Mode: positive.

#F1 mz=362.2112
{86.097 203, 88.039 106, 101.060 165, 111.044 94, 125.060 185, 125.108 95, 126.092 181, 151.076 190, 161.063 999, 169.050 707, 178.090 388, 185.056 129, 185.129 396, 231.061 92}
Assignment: Fragments with one fitting formula: 126.092 C7H12NO+, 125.108 C7H13N2+, 125.060 C7H9O2+, 111.044 C6H7O2+, 101.060 C5H9O2+, 88.039 C3H6NO2+, 86.097 C5H12N+. Possible markers: 86.097 (leucine or isoleucine immonium). Formula candidates: C16H32N3O4S+, score 0.44. Retention time: 45 s.

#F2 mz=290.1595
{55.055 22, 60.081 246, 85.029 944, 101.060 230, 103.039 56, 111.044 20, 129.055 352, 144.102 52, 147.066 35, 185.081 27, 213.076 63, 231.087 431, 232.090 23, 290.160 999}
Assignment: A weak lead: CAR 6:1;O2, C13H23NO6, [M+H]+. Estimated probability 0.75. Retention time: 46 s.
Peak formulas, by exact mass: m/z 290.160 C13H24NO6+ precursor; m/z 231.087 C10H15O6+ (C3H9N lost); m/z 213.076 C10H13O5+ (C3H11NO lost); m/z 144.102 C7H14NO2+; m/z 129.055 C6H9O3+; m/z 103.039 C4H7O3+; m/z 101.060 C5H9O2+; m/z 85.029 C4H5O2+; m/z 60.081 C3H10N+

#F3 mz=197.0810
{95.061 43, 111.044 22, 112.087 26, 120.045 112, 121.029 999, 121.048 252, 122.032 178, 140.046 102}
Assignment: C10H13O4+; most likely C10H12O4 as [M+H]+. No structure assigned. Estimated probability 0.78. Retention time: 46 s.
Candidates for C10H12O4 [M+H]+, with the chance of each: 2-methoxyethyl 4-hydroxybenzoate, COCCOC(=O)c1ccc(O)cc1 (0.13); 2-hydroxypropyl 2-hydroxybenzoate, CC(O)COC(=O)c1ccccc1O (0.08); other (0.79)
Peak formulas, by exact mass: m/z 121.029 C7H5O2+ (C3H8O2 lost)

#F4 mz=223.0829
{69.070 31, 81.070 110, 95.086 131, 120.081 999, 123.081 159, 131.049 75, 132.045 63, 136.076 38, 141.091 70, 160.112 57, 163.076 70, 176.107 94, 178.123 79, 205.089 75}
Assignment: Fragments with one fitting formula: 141.091 C8H13O2+, 120.081 C8H10N+, 81.070 C6H9+. Possible markers: 120.081 (phenylalanine immonium). Formula candidates: C9H11N4O3+, score 0.36. Retention time: 47 s.

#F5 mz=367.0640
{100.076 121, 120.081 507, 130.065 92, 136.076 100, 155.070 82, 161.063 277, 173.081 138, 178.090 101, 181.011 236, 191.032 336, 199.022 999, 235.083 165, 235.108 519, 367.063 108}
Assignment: Neutral losses: C6H8O6 to 191.032. Fragments with one fitting formula: 130.065 C9H8N+, 120.081 C8H10N+, 100.076 C5H10NO+. Possible markers: 120.081 (phenylalanine immonium). Retention time: 53 s.

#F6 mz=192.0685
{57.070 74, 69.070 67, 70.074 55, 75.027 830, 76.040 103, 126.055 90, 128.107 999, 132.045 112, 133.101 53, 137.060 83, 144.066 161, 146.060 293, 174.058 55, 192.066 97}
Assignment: [M+H]+ of C7H13NO3S; best candidate, uncertain: N-acetyl-dl-methionine, CSCCC(NC(C)=O)C(=O)O. This scan alone may not settle the call. Estimated probability 0.62. Retention time: 59 s.
Candidates for C7H13NO3S [M+H]+, with the chance of each: N-acetyl-dl-methionine, CSCCC(NC(C)=O)C(=O)O (0.62); other (0.38)
Peak formulas, by exact mass: m/z 144.066 C6H10NO3+ (CH4S lost); m/z 128.107 C7H14NO+ (O2S lost); m/z 126.055 C6H8NO2+ (CH6OS lost); m/z 76.040 C2H6NO2+; m/z 75.027 C3H7S+; m/z 69.070 C5H9+; m/z 57.070 C4H9+

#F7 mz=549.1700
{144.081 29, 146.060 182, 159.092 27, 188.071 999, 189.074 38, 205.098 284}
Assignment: Formula candidates: C29H29N2O7S+, score 0.26. Retention time: 60 s.

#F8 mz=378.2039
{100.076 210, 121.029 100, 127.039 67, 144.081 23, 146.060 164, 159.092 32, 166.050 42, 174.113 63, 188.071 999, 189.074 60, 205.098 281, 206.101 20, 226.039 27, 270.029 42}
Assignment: Fragments with one fitting formula: 174.113 C8H16NO3+, 127.039 C6H7O3+, 100.076 C5H10NO+. Retention time: 62 s.

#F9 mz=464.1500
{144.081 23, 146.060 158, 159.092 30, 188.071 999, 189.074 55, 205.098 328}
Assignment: Formula candidates: C21H26N3O7S+, score 0.27. Retention time: 66 s.

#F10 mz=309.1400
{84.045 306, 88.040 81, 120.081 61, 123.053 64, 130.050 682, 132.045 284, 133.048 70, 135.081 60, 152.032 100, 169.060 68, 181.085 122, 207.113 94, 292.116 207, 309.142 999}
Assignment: Fragments with one fitting formula: 130.050 C5H8NO3+, 120.081 C8H10N+, 88.040 C3H6NO2+, 84.045 C4H6NO+. Possible markers: 84.045 (glutamate or glutamine fragment). Retention time: 68 s.

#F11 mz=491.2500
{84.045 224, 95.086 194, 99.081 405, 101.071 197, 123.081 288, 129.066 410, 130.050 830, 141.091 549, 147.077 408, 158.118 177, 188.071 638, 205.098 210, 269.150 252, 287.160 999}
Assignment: C24H35N4O7+; most likely C24H34N4O7 as [M+H]+. No structure assigned. Estimated probability 0.80. Retention time: 69 s.
Peak formulas, by exact mass: m/z 287.160 C13H23N2O5+; m/z 269.150 C13H21N2O4+; m/z 205.098 C11H13N2O2+; m/z 188.071 C11H10NO2+; m/z 158.118 C8H16NO2+; m/z 147.077 C5H11N2O3+; m/z 141.091 C8H13O2+; m/z 130.050 C5H8NO3+; m/z 129.066 C5H9N2O2+; m/z 123.081 C8H11O+; m/z 101.071 C4H9N2O+; m/z 99.081 C6H11O+; m/z 95.086 C7H11+; m/z 84.045 C4H6NO+

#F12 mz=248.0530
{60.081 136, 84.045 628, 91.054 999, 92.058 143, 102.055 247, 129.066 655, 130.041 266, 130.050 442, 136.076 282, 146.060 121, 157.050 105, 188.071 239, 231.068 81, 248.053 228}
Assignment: Fragments with one fitting formula: 136.076 C8H10NO+, 130.050 C5H8NO3+, 129.066 C5H9N2O2+, 102.055 C4H8NO2+, 91.054 C7H7+, 84.045 C4H6NO+, 60.081 C3H10N+. Possible markers: 136.076 (tyrosine immonium), 91.054 (benzyl or tropylium), 84.045 (glutamate or glutamine fragment). Retention time: 72 s.

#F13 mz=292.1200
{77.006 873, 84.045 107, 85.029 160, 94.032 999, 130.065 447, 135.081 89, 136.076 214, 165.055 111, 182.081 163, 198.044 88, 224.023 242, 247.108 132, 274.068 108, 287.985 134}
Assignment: Fragments with one fitting formula: 135.081 C9H11O+, 130.065 C9H8N+, 85.029 C4H5O2+, 84.045 C4H6NO+. Possible markers: 130.065 (indole methylene). Retention time: 77 s.

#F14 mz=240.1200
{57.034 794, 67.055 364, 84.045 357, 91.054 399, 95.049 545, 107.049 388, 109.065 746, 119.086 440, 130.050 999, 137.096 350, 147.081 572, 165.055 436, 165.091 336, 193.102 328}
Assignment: Ion formula probably C10H19NNaO4+. This ion alone may not settle the call. Estimated probability 0.63. Retention time: 79 s.
Peak formulas, by exact mass: m/z 165.091 C10H13O2+ (H6NNaO2 lost); m/z 147.081 C10H11O+ (H8NNaO3 lost); m/z 137.096 C9H13O+; m/z 130.050 C5H8NO3+; m/z 119.086 C9H11+; m/z 109.065 C7H9O+; m/z 107.049 C7H7O+; m/z 95.049 C6H7O+; m/z 91.054 C7H7+; m/z 84.045 C4H6NO+; m/z 67.055 C5H7+; m/z 57.034 C3H5O+

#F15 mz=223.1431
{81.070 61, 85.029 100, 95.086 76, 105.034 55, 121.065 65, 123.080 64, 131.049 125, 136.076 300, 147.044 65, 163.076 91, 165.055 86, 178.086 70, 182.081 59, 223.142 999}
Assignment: Neutral losses: C2H7N to 178.086. Fragments with one fitting formula: 136.076 C8H10NO+, 121.065 C8H9O+, 95.086 C7H11+, 85.029 C4H5O2+, 81.070 C6H9+. Possible markers: 136.076 (tyrosine immonium). Retention time: 82 s.

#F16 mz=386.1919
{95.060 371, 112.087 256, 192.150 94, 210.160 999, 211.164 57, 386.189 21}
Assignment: C17H28N3O7+; most likely C17H27N3O7 as [M+H]+. No structure assigned. Estimated probability 0.80. Retention time: 83 s.
Candidates for C17H27N3O7 [M+H]+, with the chance of each: CCCCCC(=O)NCCc1cncn1C1OC(C(=O)O)C(O)C(O)C1O (in silico) (0.21); other (0.79)
Peak formulas, by exact mass: m/z 386.189 C17H28N3O7+ precursor; m/z 210.160 C11H20N3O+; m/z 192.150 C11H18N3+; m/z 112.087 C5H10N3+; m/z 95.060 C5H7N2+

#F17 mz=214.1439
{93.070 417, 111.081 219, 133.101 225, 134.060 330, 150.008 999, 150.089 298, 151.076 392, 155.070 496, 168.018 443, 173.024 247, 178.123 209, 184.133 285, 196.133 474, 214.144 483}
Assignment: Ion formula C11H20NO3+; adduct and structure open. Estimated probability 0.95. Retention time: 84 s.
Peak formulas, by exact mass: m/z 214.144 C11H20NO3+ precursor; m/z 196.133 C11H18NO2+ (H2O lost); m/z 184.133 C10H18NO2+ (CH2O lost); m/z 178.123 C11H16NO+ (2 H2O lost); m/z 155.070 C8H11O3+ (C3H9N lost); m/z 151.076 C9H11O2+ (C2H9NO lost); m/z 134.060 C8H8NO+ (C3H12O2 lost); m/z 133.101 C10H13+ (CH7NO3 lost); m/z 111.081 C7H11O+; m/z 93.070 C7H9+

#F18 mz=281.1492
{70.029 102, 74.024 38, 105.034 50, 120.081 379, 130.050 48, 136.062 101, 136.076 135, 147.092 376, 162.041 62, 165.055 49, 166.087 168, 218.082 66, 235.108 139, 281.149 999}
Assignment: Ion formula probably C14H21N2O4+. This scan alone may not settle the call. Estimated probability 0.72. Retention time: 89 s.
Peak formulas, by exact mass: m/z 281.149 C14H21N2O4+ precursor; m/z 235.108 C12H15N2O3+ (C2H6O lost); m/z 218.082 C12H12NO3+ (C2H9NO lost); m/z 166.087 C9H12NO2+; m/z 165.055 C9H9O3+; m/z 147.092 C9H11N2+; m/z 136.076 C8H10NO+; m/z 130.050 C5H8NO3+; m/z 120.081 C8H10N+; m/z 105.034 C7H5O+; m/z 74.024 C2H4NO2+; m/z 70.029 C3H4NO+

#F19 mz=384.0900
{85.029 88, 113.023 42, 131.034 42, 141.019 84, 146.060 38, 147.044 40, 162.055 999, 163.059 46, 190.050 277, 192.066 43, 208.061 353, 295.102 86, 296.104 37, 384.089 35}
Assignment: Formula candidates: C20H18NO5S+, score 0.67; C14H19NNaO10+, score 0.25. Top candidate: [M+H]+ of C20H17NO5S. If C20H18NO5S+: fragment formulas: 208.061 C10H10NO4+, 192.066 C10H10NO3+, 190.050 C10H8NO3+, 162.055 C9H8NO2+, 147.044 C9H7O2+, 141.019 C6H5O4+, 131.034 C5H7O4+, 113.023 C5H5O3+, 85.029 C4H5O2+. Retention time: 90 s.

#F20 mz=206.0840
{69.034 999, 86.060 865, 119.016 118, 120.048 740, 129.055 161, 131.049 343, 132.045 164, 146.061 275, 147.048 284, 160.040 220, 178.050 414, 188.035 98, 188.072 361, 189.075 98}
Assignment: C8H16NO3S+; most likely C8H15NO3S as [M+H]+. No structure assigned. Estimated probability 0.77. Retention time: 91 s.
Peak formulas, by exact mass: m/z 147.048 C6H11O2S+ (C2H5NO lost); m/z 129.055 C6H9O3+ (C2H7NS lost); m/z 120.048 C4H10NOS+ (C4H6O2 lost); m/z 119.016 C4H7O2S+ (C4H9NO lost); m/z 86.060 C4H8NO+; m/z 69.034 C4H5O+

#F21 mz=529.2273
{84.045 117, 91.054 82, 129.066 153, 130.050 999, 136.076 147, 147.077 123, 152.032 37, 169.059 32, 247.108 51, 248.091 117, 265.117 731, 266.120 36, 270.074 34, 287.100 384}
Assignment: Ion formula probably C26H33N4O8+. Estimated probability 0.80. Retention time: 92 s.
Peak formulas, by exact mass: m/z 248.091 C13H14NO4+; m/z 247.108 C13H15N2O3+; m/z 147.077 C5H11N2O3+; m/z 136.076 C8H10NO+; m/z 130.050 C5H8NO3+; m/z 129.066 C5H9N2O2+; m/z 91.054 C7H7+; m/z 84.045 C4H6NO+

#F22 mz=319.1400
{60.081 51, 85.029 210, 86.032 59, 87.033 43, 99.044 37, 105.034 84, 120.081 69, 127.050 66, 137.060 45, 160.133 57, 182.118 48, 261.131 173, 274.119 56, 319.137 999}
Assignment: Neutral losses: CH3NO to 274.119. Fragments with one fitting formula: 160.133 C8H18NO2+, 127.050 C5H7N2O2+, 120.081 C8H10N+, 99.044 C5H7O2+, 85.029 C4H5O2+, 60.081 C3H10N+. Possible markers: 120.081 (phenylalanine immonium), 85.029 (the acylcarnitine marker). Retention time: 97 s.

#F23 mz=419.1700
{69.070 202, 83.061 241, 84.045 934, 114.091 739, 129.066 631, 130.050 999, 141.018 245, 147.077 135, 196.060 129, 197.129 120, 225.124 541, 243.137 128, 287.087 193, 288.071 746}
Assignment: Neutral losses: C6H8O6 to 243.137. Fragments with one fitting formula: 147.077 C5H11N2O3+, 130.050 C5H8NO3+, 129.066 C5H9N2O2+, 114.091 C6H12NO+, 84.045 C4H6NO+, 83.061 C4H7N2+, 69.070 C5H9+. Possible markers: 84.045 (glutamate or glutamine fragment). Retention time: 98 s.

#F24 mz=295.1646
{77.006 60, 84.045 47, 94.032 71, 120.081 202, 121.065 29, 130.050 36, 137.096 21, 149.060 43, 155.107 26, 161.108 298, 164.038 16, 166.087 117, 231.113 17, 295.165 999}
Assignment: [M+H]+ of C15H22N2O4; a weak lead is H-Tyr-Leu-OH, CC(C)CC(NC(=O)C(N)Cc1ccc(O)cc1)C(=O)O or something close to it. This scan alone may not settle the call. Estimated probability 0.68. Retention time: 99 s.
Candidates for C15H22N2O4 [M+H]+, with the chance of each: H-Tyr-Ile-OH, CCC(C)C(NC(=O)C(N)Cc1ccc(O)cc1)C(=O)O (0.11); H-Tyr-Leu-OH, CC(C)CC(NC(=O)C(N)Cc1ccc(O)cc1)C(=O)O (0.06); other (0.83)
Peak formulas, by exact mass: m/z 295.165 C15H23N2O4+ precursor; m/z 231.113 C13H15N2O2+ (C2H8O2 lost); m/z 166.087 C9H12NO2+; m/z 161.108 C10H13N2+; m/z 155.107 C9H15O2+; m/z 149.060 C9H9O2+; m/z 137.096 C9H13O+; m/z 130.050 C5H8NO3+; m/z 121.065 C8H9O+; m/z 120.081 C8H10N+; m/z 84.045 C4H6NO+

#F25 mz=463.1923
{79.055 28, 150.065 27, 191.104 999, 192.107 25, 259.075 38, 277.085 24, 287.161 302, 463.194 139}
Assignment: [M+H]+ of C20H26N6O7; a weak lead is abacavir 5'-glucuronide, Nc1nc(NC2CC2)c2ncn(C3C=CC(COC4OC(C(=O)O)C(O)C(O)C4O)C3)c2n1 or something close to it. Estimated probability 0.70. Retention time: 101 s.
Candidates for C20H26N6O7 [M+H]+, with the chance of each: abacavir 5'-glucuronide, Nc1nc(NC2CC2)c2ncn(C3C=CC(COC4OC(C(=O)O)C(O)C(O)C4O)C3)c2n1 (0.70); O=C(O)C1OC(Nc2nc(NC3CC3)c3ncn(C4C=CC(CO)C4)c3n2)C(O)C(O)C1O (0.03); other (0.27)
Peak formulas, by exact mass: m/z 463.194 C20H27N6O7+ precursor; m/z 287.161 C14H19N6O+; m/z 191.104 C8H11N6+

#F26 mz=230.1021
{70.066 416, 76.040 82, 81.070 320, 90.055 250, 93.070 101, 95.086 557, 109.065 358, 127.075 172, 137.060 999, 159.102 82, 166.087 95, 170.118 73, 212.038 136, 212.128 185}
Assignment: A weak lead: FA 8:2;O2 amide of glycine, C10H15NO5, [M+H]+. Estimated probability 0.68. Retention time: 104 s.
Peak formulas, by exact mass: m/z 166.087 C9H12NO2+ (CH2O2 + H2O lost); m/z 159.102 C8H15O3+ (C2HNO2 lost); m/z 137.060 C8H9O2+ (C2H7NO3 lost); m/z 127.075 C7H11O2+; m/z 109.065 C7H9O+; m/z 95.086 C7H11+; m/z 93.070 C7H9+; m/z 90.055 C3H8NO2+; m/z 81.070 C6H9+; m/z 76.040 C2H6NO2+; m/z 70.066 C4H8N+

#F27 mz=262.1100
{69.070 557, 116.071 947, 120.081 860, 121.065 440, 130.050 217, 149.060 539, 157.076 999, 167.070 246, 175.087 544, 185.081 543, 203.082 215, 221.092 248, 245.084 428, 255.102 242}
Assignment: Ion formula probably C11H20NO4S+. This scan alone may not settle the call. Estimated probability 0.71. Retention time: 105 s.
Peak formulas, by exact mass: m/z 245.084 C11H17O4S+ (NH3 lost); m/z 185.081 C9H13O4+ (C2H7NS lost); m/z 167.070 C9H11O3+ (C2H9NOS lost); m/z 149.060 C9H9O2+; m/z 130.050 C5H8NO3+; m/z 121.065 C8H9O+; m/z 120.081 C8H10N+; m/z 116.071 C5H10NO2+; m/z 69.070 C5H9+

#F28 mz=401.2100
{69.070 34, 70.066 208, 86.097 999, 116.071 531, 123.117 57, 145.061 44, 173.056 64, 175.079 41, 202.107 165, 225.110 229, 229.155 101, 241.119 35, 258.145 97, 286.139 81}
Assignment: Fragments with one fitting formula: 173.056 C6H9N2O4+, 123.117 C9H15+, 116.071 C5H10NO2+, 86.097 C5H12N+, 70.066 C4H8N+. Possible markers: 86.097 (leucine or isoleucine immonium), 70.066 (proline immonium). Retention time: 106 s.

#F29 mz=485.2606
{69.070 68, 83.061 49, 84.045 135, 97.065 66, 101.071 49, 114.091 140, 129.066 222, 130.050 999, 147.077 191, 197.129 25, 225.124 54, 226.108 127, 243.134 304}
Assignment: Ion formula probably C22H37N4O8+. Estimated probability 0.83. Retention time: 107 s.
Peak formulas, by exact mass: m/z 243.134 C11H19N2O4+; m/z 226.108 C11H16NO4+; m/z 225.124 C11H17N2O3+; m/z 147.077 C5H11N2O3+; m/z 130.050 C5H8NO3+; m/z 129.066 C5H9N2O2+; m/z 114.091 C6H12NO+; m/z 101.071 C4H9N2O+; m/z 97.065 C6H9O+; m/z 84.045 C4H6NO+; m/z 83.061 C4H7N2+; m/z 69.070 C5H9+

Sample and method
Species: Homo sapiens
Instrument: Q Exactive
This injection: clinical group: healthy; material: urine; method: C18 positive ESI, Q Exactive; extract: methanol
Data set: Amerindians UrbanizationGradient
